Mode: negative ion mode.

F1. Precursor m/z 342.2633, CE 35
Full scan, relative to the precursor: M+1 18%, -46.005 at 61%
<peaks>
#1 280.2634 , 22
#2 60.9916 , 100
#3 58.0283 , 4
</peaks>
Ion formula C19H36NO4-; adduct and structure open. This ion alone may not settle the call. Much of the strong signal is not assigned to this ion. RT 1.6 min.

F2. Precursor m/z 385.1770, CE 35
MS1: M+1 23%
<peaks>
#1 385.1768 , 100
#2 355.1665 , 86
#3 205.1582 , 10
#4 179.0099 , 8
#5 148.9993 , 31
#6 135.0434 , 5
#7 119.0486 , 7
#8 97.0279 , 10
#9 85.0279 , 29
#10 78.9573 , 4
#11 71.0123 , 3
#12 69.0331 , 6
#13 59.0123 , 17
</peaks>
Likely metal adduct ion. Estimated probability 0.50. RT 1.6 min.

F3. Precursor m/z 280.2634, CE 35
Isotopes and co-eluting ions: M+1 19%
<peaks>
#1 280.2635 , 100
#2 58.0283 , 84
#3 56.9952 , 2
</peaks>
Ion formula C18H34NO-; adduct and structure open. This scan alone may not settle the call. RT 1.6 min.

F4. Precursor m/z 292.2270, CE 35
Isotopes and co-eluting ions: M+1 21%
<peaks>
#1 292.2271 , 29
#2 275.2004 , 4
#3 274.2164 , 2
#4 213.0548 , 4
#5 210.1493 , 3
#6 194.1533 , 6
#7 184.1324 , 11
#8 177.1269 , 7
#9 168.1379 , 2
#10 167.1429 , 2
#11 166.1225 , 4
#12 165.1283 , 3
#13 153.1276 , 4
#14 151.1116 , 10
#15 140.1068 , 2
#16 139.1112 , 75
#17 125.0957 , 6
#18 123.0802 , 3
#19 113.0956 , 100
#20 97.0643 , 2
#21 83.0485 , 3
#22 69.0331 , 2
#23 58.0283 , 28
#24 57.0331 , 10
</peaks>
Ion formula C18H30NO2-; adduct and structure open. Much of the strong signal is not assigned to this ion. RT 1.6 min.

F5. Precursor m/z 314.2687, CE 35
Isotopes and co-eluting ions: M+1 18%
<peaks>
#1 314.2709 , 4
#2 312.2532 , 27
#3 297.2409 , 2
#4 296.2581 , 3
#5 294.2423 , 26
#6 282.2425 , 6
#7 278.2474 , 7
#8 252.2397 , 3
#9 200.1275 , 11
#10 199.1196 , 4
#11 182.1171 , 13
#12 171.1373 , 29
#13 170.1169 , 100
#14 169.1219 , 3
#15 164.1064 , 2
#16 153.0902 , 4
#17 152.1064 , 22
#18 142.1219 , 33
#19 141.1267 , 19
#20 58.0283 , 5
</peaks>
Ion formula C18H36NO3-; adduct and structure open. Much of the strong signal is not assigned to this ion. RT 1.7 min.

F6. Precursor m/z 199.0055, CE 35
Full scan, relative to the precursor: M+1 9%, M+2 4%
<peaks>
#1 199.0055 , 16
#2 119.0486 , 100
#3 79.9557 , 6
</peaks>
Ion formula C8H7O4S-; adduct and structure open. This scan alone may not settle the call. Much of the strong signal is not assigned to this ion. RT 1.8 min.

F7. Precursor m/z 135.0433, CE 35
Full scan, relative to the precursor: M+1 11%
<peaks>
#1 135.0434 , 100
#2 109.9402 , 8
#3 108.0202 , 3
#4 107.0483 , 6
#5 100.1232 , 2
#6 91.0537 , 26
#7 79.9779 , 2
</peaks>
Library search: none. No confident formula. Precursor loses CO to 107.0483, CO2 to 91.0537. RT 1.8 min.

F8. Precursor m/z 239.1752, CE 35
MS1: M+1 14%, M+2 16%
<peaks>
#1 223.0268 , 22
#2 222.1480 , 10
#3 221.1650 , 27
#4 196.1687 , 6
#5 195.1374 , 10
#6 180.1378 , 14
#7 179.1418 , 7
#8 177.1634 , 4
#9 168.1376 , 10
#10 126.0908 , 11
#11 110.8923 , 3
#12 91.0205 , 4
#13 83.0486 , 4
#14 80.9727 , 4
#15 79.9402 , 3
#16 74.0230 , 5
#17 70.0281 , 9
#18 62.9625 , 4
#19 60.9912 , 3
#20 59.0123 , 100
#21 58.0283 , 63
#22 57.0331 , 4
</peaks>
Tentative composition C13H23N2O2-. Much of the strong signal is not assigned to this ion. RT 1.9 min.

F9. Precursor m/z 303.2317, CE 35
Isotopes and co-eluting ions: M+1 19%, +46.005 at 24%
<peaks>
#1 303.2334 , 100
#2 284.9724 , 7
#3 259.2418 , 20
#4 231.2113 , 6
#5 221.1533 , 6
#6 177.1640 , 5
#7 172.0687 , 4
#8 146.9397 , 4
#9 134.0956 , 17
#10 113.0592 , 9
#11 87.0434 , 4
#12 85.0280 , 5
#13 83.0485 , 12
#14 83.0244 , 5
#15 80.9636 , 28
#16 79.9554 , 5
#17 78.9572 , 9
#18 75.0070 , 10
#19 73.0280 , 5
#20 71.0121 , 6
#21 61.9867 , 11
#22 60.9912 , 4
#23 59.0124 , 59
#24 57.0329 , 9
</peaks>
Ion formula C20H31O2-; adduct and structure open. RT 1.9 min.

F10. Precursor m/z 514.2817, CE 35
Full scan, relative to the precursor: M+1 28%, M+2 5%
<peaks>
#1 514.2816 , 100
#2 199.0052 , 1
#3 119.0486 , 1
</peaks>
Tentative composition C26H44NO7S-. This scan alone may not settle the call. Estimated probability 0.71. RT 1.9 min.

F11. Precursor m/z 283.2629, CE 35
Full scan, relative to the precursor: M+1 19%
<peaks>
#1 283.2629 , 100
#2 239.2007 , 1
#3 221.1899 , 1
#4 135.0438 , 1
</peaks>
Tentative composition C18H35O2-. Estimated probability 0.82. RT 2.0 min.
Fragment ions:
- 221.1899: C15H25O- (loss of C3H10O)
- 239.2007: C15H27O2- (loss of C3H8)
- 283.2629: C18H35O2- precursor

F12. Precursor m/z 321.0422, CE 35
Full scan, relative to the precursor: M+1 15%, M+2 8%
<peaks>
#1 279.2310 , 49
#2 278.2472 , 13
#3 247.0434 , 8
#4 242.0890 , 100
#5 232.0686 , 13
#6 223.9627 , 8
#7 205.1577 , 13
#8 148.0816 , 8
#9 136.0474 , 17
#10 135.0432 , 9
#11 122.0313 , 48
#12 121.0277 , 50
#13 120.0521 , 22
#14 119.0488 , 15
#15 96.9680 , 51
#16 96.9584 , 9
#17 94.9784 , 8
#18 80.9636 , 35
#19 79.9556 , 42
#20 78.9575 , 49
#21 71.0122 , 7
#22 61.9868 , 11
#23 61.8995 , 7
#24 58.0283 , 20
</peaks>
Tentative composition C15H13O6S-. Much of the strong signal is not assigned to this ion. RT 2.0 min.

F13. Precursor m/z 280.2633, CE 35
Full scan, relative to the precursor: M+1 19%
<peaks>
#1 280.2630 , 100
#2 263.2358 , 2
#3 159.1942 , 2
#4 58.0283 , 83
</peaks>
Tentative composition C18H34NO-. RT 2.1 min.

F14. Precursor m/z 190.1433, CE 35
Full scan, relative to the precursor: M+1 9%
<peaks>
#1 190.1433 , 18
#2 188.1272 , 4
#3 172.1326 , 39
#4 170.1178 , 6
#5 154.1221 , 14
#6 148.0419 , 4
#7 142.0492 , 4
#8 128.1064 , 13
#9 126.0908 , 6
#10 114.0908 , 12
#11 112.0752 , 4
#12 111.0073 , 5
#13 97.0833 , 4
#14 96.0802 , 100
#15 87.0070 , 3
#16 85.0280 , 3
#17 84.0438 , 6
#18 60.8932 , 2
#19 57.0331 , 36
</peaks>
Ion formula C9H20NO3-; adduct and structure open. RT 2.1 min.

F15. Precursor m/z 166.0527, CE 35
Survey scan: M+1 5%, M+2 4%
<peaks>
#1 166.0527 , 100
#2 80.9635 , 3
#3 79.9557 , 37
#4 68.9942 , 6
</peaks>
Likely inorganic or metal-containing ion. This scan alone may not settle the call. Estimated probability 0.78. RT 2.1 min.

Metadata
Species: Mus musculus
Mass spectrometer: Thermo Q Exactive Orbitrap
Time: embryonic day 18
Treatment: 13C-glucose infusion of dam for 3 hours
Health: normal pregnancy (euglycemic)
Genotype: wild type dam
Material: maternal serum
Run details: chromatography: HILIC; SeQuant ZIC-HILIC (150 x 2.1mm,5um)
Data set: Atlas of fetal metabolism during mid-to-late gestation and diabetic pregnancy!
